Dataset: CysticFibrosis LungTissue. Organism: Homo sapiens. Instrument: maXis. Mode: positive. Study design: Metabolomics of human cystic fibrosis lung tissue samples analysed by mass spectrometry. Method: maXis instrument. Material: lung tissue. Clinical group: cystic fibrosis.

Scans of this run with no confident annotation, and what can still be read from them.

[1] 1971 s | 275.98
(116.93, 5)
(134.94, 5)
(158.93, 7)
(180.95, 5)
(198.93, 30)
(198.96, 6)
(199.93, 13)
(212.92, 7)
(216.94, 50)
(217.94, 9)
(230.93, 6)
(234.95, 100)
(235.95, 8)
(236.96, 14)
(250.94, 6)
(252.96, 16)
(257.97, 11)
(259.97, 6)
Reads as inorganic or metal-containing ion. Confidence 0.80.

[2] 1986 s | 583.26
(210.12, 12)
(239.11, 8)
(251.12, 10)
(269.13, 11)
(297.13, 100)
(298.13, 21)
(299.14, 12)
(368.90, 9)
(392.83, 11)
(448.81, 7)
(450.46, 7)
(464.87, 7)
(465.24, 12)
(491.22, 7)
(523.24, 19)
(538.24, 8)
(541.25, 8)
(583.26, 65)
Best ion formula, uncertain: C33H35N4O6+. Confidence 0.86.

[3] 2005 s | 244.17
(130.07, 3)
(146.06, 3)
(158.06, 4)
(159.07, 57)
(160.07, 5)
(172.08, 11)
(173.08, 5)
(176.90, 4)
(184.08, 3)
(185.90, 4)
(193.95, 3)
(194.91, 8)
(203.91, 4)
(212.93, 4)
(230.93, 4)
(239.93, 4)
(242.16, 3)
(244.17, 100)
C16H22NO+; most likely C16H21NO as [M+H]+. No structure assigned. Class: Quinolines and derivatives. Confidence 0.83.
Candidates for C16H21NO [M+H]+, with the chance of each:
  HHQ, CCCCCCCc1cc(=O)c2ccccc2[nH]1, p=7%
  2-(5-methylhexyl)-1H-quinolin-4-one, CC(C)CCCCc1cc(=O)c2ccccc2[nH]1, p=3%
  none of these, p=90%

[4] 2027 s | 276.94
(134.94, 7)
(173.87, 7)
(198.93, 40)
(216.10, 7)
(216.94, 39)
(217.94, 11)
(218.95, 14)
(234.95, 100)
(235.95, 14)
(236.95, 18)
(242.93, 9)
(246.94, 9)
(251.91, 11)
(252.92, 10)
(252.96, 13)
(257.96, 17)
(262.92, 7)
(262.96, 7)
Reads as inorganic or metal-containing ion. Confidence 0.80.

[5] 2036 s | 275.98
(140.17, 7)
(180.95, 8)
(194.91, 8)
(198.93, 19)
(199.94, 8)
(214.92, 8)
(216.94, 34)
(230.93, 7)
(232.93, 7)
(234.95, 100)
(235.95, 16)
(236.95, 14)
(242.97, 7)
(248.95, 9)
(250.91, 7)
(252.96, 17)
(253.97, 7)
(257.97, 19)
Reads as inorganic or metal-containing ion. Confidence 0.80.

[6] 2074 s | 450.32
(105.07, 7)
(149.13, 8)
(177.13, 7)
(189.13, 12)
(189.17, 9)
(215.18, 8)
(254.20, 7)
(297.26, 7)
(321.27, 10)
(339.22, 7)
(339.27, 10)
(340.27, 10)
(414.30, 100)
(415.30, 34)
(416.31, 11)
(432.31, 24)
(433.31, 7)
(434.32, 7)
[M+H]+ of C26H43NO5; best candidate, uncertain: glycodeoxycholic acid, CC(CCC(=O)NCC(=O)O)C1CCC2C3CCC4CC(O)CCC4(C)C3CC(O)C12C. Class: Steroids and steroid derivatives. Confidence 0.58.
Candidates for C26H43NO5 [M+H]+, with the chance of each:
  glycodeoxycholic acid, CC(CCC(=O)NCC(=O)O)C1CCC2C3CCC4CC(O)CCC4(C)C3CC(O)C12C, p=58%
  Glycohyodeoxycholic acid, CC(CCC(=O)NCC(=O)O)C1CCC2C3CC(O)C4CC(O)CCC4(C)C3CCC12C, p=5%
  none of these, p=37%

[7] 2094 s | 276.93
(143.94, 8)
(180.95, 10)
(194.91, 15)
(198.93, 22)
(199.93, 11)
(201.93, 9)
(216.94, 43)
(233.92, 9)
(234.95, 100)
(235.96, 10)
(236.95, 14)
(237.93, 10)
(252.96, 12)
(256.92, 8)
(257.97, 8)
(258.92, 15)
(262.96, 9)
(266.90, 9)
Reads as inorganic or metal-containing ion. A better scan would help confirm this. Confidence 0.68.

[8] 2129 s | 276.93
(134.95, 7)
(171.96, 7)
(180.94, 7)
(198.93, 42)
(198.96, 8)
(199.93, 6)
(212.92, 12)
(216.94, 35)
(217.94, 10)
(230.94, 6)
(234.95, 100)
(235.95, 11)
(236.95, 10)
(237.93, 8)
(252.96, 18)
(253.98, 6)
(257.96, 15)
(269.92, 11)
Reads as inorganic or metal-containing ion. Confidence 0.80.

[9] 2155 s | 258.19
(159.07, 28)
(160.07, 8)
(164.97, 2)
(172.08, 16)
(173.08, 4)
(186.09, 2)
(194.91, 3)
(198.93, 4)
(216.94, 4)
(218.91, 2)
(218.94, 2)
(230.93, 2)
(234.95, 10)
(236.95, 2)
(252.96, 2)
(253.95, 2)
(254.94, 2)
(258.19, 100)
C17H24NO+; most likely C17H23NO as [M+H]+. No structure assigned. Class: Quinolines and derivatives. Confidence 0.83.
Candidates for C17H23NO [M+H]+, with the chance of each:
  2-n-octyl-4-hydroxyquinoline, CCCCCCCCc1cc(=O)c2ccccc2[nH]1, p=33%
  2-(5-methylheptyl)-1H-quinolin-4-one, CCC(C)CCCCc1cc(=O)c2ccccc2[nH]1, p=9%
  2-(6-methylheptyl)-1H-quinolin-4-one, CC(C)CCCCCc1cc(=O)c2ccccc2[nH]1, p=3%
  none of these, p=55%

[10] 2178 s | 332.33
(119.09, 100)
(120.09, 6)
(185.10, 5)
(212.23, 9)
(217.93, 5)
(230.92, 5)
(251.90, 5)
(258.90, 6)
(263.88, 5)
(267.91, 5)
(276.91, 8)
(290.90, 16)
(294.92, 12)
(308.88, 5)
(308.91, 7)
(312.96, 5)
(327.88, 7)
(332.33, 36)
Best ion formula, uncertain: C23H42N+. Confidence 0.57.

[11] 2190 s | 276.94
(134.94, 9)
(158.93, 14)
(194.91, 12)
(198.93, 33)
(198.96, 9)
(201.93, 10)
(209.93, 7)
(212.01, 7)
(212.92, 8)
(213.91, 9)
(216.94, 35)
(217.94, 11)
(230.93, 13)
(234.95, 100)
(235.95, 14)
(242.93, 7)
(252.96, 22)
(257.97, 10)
Reads as inorganic or metal-containing ion. Confidence 0.80.

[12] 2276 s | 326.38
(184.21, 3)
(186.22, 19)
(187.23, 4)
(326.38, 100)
[M]+ of C22H48N; probably Didecyl-dimethylammonium, CCCCCCCCCC[N+](C)(C)CCCCCCCCCC or a near isomer. Class: Organonitrogen compounds. A better scan would help confirm this. Confidence 0.80.
Candidates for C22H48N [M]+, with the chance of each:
  Didecyl-dimethylammonium, CCCCCCCCCC[N+](C)(C)CCCCCCCCCC, p=80%
  none of these, p=20%

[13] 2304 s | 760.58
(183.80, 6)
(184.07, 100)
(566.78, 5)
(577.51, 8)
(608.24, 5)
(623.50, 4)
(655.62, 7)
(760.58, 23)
C42H83NO8P+; most likely C42H82NO8P as [M+H]+. No structure assigned. Class: Glycerophospholipids. Confidence 0.85.

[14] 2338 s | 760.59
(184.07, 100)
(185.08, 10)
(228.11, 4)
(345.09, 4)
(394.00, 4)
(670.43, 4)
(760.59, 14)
C42H83NO8P+; most likely C42H82NO8P as [M+H]+. No structure assigned. Class: Glycerophospholipids. Confidence 0.93.

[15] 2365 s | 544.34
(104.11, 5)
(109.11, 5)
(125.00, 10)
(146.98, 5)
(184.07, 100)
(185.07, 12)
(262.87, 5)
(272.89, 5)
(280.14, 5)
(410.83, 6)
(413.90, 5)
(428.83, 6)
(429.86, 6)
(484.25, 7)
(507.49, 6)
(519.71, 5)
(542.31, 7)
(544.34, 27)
C28H51NO7P+; most likely C28H50NO7P as [M+H]+. No structure assigned. Class: Glycerophospholipids. Confidence 0.87.
